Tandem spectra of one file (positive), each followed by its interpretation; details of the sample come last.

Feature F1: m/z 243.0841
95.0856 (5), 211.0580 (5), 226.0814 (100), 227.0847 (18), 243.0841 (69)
Formula candidates: C15H15OS+ (score 0.69, explains 76%); C9H16NaO6+ (score 0.12, explains 76%). Under C15H15OS+: fragment formulas: 211.0580 C14H11S+, 95.0856 C7H11+. Retention 335 s.

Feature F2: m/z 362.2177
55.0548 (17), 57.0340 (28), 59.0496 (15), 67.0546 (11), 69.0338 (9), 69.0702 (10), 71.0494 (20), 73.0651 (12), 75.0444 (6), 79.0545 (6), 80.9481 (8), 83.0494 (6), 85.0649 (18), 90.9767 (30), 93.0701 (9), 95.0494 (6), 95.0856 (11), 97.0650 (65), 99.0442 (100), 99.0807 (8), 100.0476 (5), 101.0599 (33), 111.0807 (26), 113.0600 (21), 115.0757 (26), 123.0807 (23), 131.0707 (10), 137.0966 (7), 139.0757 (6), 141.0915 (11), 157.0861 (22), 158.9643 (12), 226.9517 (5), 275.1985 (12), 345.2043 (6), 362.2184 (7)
Likely formula C17H28O7 ([M+NH4]+, ion C17H32NO7+). Retention 337 s.
Peak formulas, by exact mass: 362.2184: precursor; 157.0861: C8H13O3+; 141.0915: C8H13O2+; 139.0757: C8H11O2+; 137.0966: C9H13O+; 131.0707: C6H11O3+; 123.0807: C8H11O+; 115.0757: C6H11O2+; 113.0600: C6H9O2+; 111.0807: C7H11O+; 101.0599: C5H9O2+; 99.0807: C6H11O+; 99.0442: C5H7O2+; 97.0650: C6H9O+; 95.0856: C7H11+; 95.0494: C6H7O+; 93.0701: C7H9+; 85.0649: C5H9O+; 83.0494: C5H7O+; 79.0545: C6H7+; 75.0444: C3H7O2+; 73.0651: C4H9O+; 71.0494: C4H7O+; 69.0702: C5H9+; 69.0338: C4H5O+; 67.0546: C5H7+; 59.0496: C3H7O+; 57.0340: C3H5O+; 55.0548: C4H7+

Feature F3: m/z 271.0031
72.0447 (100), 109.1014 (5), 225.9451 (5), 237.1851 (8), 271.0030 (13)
Likely formula C10H10N2OS3 ([M+H]+, ion C10H11N2OS3+). Likely class: Benzothiazoles. Retention 337 s.
Possible structures for C10H10N2OS3 [M+H]+ (probability): CN(C)C(=O)SSc1nc2ccccc2s1 (in silico), p=0.20; not listed, p=0.80
Peak formulas, by exact mass: 271.0030: precursor; 72.0447: C3H6NO+

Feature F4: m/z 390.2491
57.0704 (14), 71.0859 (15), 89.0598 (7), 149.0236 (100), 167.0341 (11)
By mass alone: 89.0598 C4H9O2+, 71.0859 C5H11+, 57.0704 C4H9+. Retention 337 s.

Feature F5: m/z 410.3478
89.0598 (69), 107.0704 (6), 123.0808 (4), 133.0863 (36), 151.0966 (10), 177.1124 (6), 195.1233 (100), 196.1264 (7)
Likely formula C21H44O6 ([M+NH4]+, ion C21H48NO6+). Retention 338 s.
Peak formulas, by exact mass: 195.1233: C8H19O5+; 151.0966: C6H15O4+; 123.0808: C8H11O+; 107.0704: C4H11O3+

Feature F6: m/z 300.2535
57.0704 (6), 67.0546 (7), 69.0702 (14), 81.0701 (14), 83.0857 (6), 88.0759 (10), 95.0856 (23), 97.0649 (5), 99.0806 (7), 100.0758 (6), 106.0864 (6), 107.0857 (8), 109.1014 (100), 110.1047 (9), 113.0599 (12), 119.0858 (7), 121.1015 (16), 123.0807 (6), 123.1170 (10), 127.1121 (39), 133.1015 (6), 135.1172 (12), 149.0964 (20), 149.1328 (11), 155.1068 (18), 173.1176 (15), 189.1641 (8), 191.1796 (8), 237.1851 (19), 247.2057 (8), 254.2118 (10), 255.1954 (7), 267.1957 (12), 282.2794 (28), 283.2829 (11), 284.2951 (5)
Likely formula C17H30O3 ([M+NH4]+, ion C17H34NO3+). Retention 339 s.
Peak formulas, by exact mass: 255.1954: C15H27O3+ (C2H7N lost); 254.2118: C15H28NO2+ (C2H6O lost); 247.2057: C17H27O+ (2 H2O + NH3 lost); 237.1851: C15H25O2+ (C2H9NO lost); 191.1796: C14H23+; 189.1641: C14H21+; 173.1176: C9H17O3+; 155.1068: C9H15O2+; 149.1328: C11H17+; 149.0964: C10H13O+; 135.1172: C10H15+; 133.1015: C10H13+; 127.1121: C8H15O+; 123.1170: C9H15+; 123.0807: C8H11O+; 121.1015: C9H13+; 119.0858: C9H11+; 113.0599: C6H9O2+; 109.1014: C8H13+; 107.0857: C8H11+; 99.0806: C6H11O+; 97.0649: C6H9O+; 95.0856: C7H11+; 83.0857: C6H11+; 81.0701: C6H9+; 69.0702: C5H9+; 67.0546: C5H7+; 57.0704: C4H9+

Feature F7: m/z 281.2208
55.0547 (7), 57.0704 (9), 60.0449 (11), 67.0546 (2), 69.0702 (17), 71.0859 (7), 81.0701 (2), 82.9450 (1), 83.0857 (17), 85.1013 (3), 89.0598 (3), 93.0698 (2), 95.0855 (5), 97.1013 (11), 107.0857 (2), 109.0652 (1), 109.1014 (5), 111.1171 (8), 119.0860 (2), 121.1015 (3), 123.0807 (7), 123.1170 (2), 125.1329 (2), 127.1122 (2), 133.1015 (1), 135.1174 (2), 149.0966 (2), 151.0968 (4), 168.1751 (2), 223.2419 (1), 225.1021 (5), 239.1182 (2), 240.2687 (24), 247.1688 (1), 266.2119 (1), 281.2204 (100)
Likely formula C14H30N2O2 ([M+Na]+, ion C14H30N2NaO2+). This ion alone may not settle the call. Retention 340 s.
Peak formulas, by exact mass: 281.2204: precursor; 168.1751: C11H22N+; 149.0966: C10H13O+; 135.1174: C10H15+; 133.1015: C10H13+; 127.1122: C8H15O+; 125.1329: C9H17+; 123.1170: C9H15+; 123.0807: C8H11O+; 121.1015: C9H13+; 119.0860: C9H11+; 111.1171: C8H15+; 109.1014: C8H13+; 109.0652: C7H9O+; 107.0857: C8H11+; 97.1013: C7H13+; 95.0855: C7H11+; 93.0698: C7H9+; 85.1013: C6H13+; 83.0857: C6H11+; 81.0701: C6H9+; 71.0859: C5H11+; 69.0702: C5H9+; 67.0546: C5H7+; 60.0449: C2H6NO+; 57.0704: C4H9+; 55.0547: C4H7+

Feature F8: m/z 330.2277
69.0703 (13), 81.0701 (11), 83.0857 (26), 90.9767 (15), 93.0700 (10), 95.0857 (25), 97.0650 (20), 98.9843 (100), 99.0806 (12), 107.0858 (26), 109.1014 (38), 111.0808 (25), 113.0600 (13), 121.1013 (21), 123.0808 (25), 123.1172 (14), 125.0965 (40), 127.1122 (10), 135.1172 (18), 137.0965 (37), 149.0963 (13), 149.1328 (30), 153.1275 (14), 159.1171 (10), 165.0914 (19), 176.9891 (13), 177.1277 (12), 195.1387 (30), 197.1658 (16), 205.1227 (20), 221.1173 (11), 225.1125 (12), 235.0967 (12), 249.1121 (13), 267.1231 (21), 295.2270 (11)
Likely formula C17H28O5 ([M+NH4]+, ion C17H32NO5+). Retention 341 s.
Peak formulas, by exact mass: 195.1387: C12H19O2+; 177.1277: C12H17O+; 165.0914: C10H13O2+; 159.1171: C12H15+; 153.1275: C10H17O+; 149.1328: C11H17+; 149.0963: C10H13O+; 137.0965: C9H13O+; 135.1172: C10H15+; 127.1122: C8H15O+; 125.0965: C8H13O+; 123.1172: C9H15+; 123.0808: C8H11O+; 121.1013: C9H13+; 113.0600: C6H9O2+; 111.0808: C7H11O+; 109.1014: C8H13+; 107.0858: C8H11+; 99.0806: C6H11O+; 97.0650: C6H9O+; 95.0857: C7H11+; 93.0700: C7H9+; 83.0857: C6H11+; 81.0701: C6H9+; 69.0703: C5H9+

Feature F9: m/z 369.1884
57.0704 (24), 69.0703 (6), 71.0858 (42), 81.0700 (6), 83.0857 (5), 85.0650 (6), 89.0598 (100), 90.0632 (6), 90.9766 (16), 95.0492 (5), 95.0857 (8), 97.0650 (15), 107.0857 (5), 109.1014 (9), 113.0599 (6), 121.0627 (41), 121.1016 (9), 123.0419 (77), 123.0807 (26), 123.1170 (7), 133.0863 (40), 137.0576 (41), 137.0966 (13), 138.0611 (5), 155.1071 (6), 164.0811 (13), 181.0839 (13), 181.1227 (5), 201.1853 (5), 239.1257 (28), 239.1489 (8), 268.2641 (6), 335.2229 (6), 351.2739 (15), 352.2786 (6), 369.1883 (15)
Ion formula probably C17H30NaO7+. This spectrum alone may not be enough to confirm it. Retention 341 s.
Peak formulas, by exact mass: 369.1883: precursor; 239.1489: C10H23O6+; 239.1257: C11H20NaO4+; 201.1853: C12H25O2+; 181.1227: C11H17O2+; 181.0839: C8H14NaO3+; 155.1071: C9H15O2+; 137.0966: C9H13O+; 137.0576: C6H10NaO2+; 133.0863: C6H13O3+; 123.1170: C9H15+; 123.0807: C8H11O+; 123.0419: C5H8NaO2+; 121.1016: C9H13+; 121.0627: C6H10NaO+; 113.0599: C6H9O2+; 109.1014: C8H13+; 107.0857: C8H11+; 97.0650: C6H9O+; 95.0857: C7H11+; 95.0492: C6H7O+; 89.0598: C4H9O2+; 85.0650: C5H9O+; 83.0857: C6H11+; 81.0700: C6H9+; 71.0858: C5H11+; 69.0703: C5H9+; 57.0704: C4H9+

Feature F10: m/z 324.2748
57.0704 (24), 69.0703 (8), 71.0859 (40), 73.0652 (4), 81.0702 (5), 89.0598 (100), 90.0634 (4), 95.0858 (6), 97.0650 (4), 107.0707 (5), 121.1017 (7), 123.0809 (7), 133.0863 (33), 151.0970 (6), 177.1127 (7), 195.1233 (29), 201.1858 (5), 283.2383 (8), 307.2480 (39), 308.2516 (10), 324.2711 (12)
[M+NH4]+ of C16H34O5; best candidate, uncertain: CCCCCCCCOCCOCCOCCOCCO. Likely class: Organooxygen compounds. Retention 343 s.
Possible structures for C16H34O5 [M+NH4]+ (probability): CCCCCCCCOCCOCCOCCOCCO, p=0.63; not listed, p=0.37
Peak formulas, by exact mass: 307.2480: C16H35O5+ (NH3 lost); 195.1233: C8H19O5+; 177.1127: C8H17O4+; 151.0970: C6H15O4+; 133.0863: C6H13O3+; 123.0809: C8H11O+; 121.1017: C9H13+; 107.0707: C4H11O3+; 97.0650: C6H9O+; 95.0858: C7H11+; 89.0598: C4H9O2+; 81.0702: C6H9+; 73.0652: C4H9O+; 71.0859: C5H11+; 69.0703: C5H9+; 57.0704: C4H9+

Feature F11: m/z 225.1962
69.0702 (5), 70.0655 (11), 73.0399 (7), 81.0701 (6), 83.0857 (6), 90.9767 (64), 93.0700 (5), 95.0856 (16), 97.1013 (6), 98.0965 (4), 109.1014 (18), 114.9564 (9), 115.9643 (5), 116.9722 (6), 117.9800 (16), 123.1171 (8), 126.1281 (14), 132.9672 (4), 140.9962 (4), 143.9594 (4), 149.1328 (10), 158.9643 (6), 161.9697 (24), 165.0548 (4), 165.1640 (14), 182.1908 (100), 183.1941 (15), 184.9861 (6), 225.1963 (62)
Ion formula probably C13H25N2O+. This spectrum alone may not be enough to confirm it. Retention 344 s.
Peak formulas, by exact mass: 225.1963: precursor; 182.1908: C12H24N+ (HNCO lost); 165.1640: C12H21+ (CH4N2O lost); 149.1328: C11H17+ (C2H8N2O lost); 126.1281: C8H16N+ (C5H9NO lost); 123.1171: C9H15+; 109.1014: C8H13+; 98.0965: C6H12N+; 97.1013: C7H13+; 95.0856: C7H11+; 93.0700: C7H9+; 83.0857: C6H11+; 81.0701: C6H9+; 73.0399: C2H5N2O+; 70.0655: C4H8N+; 69.0702: C5H9+

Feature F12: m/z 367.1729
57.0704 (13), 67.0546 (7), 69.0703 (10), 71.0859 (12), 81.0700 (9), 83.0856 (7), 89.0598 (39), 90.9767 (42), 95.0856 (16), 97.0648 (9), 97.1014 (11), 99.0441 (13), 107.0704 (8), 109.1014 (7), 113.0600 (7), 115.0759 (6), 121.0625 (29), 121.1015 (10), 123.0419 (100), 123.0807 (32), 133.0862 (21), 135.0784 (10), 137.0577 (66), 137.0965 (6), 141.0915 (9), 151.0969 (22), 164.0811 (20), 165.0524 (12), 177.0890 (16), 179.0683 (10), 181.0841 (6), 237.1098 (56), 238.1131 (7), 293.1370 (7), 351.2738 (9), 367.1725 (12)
Likely formula C17H28O7 ([M+Na]+, ion C17H28NaO7+). Retention 344 s.
Peak formulas, by exact mass: 367.1725: precursor; 293.1370: C14H22NaO5+ (C3H6O2 lost); 237.1098: C11H18NaO4+; 181.0841: C8H14NaO3+; 179.0683: C8H12NaO3+; 177.0890: C9H14NaO2+; 165.0524: C7H10NaO3+; 151.0969: C6H15O4+; 141.0915: C8H13O2+; 137.0965: C9H13O+; 137.0577: C6H10NaO2+; 135.0784: C7H12NaO+; 133.0862: C6H13O3+; 123.0807: C8H11O+; 123.0419: C5H8NaO2+; 121.1015: C9H13+; 121.0625: C6H10NaO+; 115.0759: C6H11O2+; 113.0600: C6H9O2+; 109.1014: C8H13+; 107.0704: C4H11O3+; 99.0441: C5H7O2+; 97.1014: C7H13+; 97.0648: C6H9O+; 95.0856: C7H11+; 89.0598: C4H9O2+; 83.0856: C6H11+; 81.0700: C6H9+; 71.0859: C5H11+; 69.0703: C5H9+; 67.0546: C5H7+; 57.0704: C4H9+

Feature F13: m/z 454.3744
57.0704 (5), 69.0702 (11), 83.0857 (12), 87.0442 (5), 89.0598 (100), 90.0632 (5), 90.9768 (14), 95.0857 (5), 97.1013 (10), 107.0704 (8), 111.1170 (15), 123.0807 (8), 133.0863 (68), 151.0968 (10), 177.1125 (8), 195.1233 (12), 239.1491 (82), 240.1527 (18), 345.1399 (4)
Tentatively CCCCCCCCCCCOCCOCCOCCOCCOCCOCCO or a related isomer (C23H48O7, [M+NH4]+). Retention 345 s.
Peak formulas, by exact mass: 239.1491: C10H23O6+; 195.1233: C8H19O5+; 177.1125: C8H17O4+; 151.0968: C6H15O4+; 133.0863: C6H13O3+; 123.0807: C8H11O+; 111.1170: C8H15+; 107.0704: C4H11O3+; 97.1013: C7H13+; 95.0857: C7H11+; 89.0598: C4H9O2+; 87.0442: C4H7O2+; 83.0857: C6H11+; 69.0702: C5H9+; 57.0704: C4H9+

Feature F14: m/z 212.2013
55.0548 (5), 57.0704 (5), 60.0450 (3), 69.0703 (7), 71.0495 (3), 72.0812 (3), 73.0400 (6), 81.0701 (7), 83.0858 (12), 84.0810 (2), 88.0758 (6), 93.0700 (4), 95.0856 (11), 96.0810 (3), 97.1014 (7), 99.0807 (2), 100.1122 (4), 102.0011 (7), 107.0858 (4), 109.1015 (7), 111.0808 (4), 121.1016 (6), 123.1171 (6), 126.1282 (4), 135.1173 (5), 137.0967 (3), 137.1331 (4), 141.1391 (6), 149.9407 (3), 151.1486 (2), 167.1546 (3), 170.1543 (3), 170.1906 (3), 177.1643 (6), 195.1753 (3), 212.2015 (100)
Likely formula C13H25NO ([M+H]+, ion C13H26NO+). Retention 347 s.
Peak formulas, by exact mass: 212.2015: precursor; 195.1753: C13H23O+ (NH3 lost); 177.1643: C13H21+ (H2O + NH3 lost); 170.1906: C11H24N+ (C2H2O lost); 170.1543: C10H20NO+ (C3H6 lost); 151.1486: C11H19+ (C2H7NO lost); 137.1331: C10H17+ (C3H9NO lost); 135.1173: C10H15+ (C3H11NO lost); 126.1282: C8H16N+ (C5H10O lost); 123.1171: C9H15+ (C4H11NO lost); 111.0808: C7H11O+; 109.1015: C8H13+; 107.0858: C8H11+; 100.1122: C6H14N+; 99.0807: C6H11O+; 97.1014: C7H13+; 96.0810: C6H10N+; 95.0856: C7H11+; 93.0700: C7H9+; 88.0758: C4H10NO+; 84.0810: C5H10N+; 83.0858: C6H11+; 81.0701: C6H9+; 72.0812: C4H10N+; 71.0495: C4H7O+; 69.0703: C5H9+; 60.0450: C2H6NO+; 57.0704: C4H9+; 55.0548: C4H7+

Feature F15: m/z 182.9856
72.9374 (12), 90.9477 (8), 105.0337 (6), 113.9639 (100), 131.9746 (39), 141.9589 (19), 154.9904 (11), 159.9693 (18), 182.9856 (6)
Likely inorganic or metal-containing ion. Retention 347 s.

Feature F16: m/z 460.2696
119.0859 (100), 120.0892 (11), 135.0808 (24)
By mass alone: 135.0808 C9H11O+, 119.0859 C9H11+. Retention 348 s.

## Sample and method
Mass spectrometer: Q Exactive
Run type: blank
Data set: Nicotine Feeding Response Metabolomics
